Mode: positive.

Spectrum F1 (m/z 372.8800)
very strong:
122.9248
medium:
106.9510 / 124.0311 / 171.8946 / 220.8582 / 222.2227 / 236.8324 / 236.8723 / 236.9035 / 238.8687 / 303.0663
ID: Likely inorganic or metal-containing ion. Confidence 0.80. Eluted at 0.9 min.

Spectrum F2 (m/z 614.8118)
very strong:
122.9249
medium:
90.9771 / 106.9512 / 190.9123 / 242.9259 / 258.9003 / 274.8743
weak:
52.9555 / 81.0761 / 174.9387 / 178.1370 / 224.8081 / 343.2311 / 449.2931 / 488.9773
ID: Likely inorganic or metal-containing ion. Confidence 0.80. Eluted at 0.9 min.

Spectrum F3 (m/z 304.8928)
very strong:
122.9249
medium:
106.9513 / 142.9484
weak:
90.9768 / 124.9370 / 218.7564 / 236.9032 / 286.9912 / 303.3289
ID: Likely inorganic or metal-containing ion. Confidence 0.80. Eluted at 0.9 min.

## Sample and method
Organism or sample type: Synechococcus elongatus
MS platform: Q Exactive HF
Study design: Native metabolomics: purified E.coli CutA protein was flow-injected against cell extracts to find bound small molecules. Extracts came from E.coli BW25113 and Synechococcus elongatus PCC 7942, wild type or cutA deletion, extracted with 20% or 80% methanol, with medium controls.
Sample metadata: genotype: wild type; treatment: CutA protein flow injection; extract: 20% methanol
Project: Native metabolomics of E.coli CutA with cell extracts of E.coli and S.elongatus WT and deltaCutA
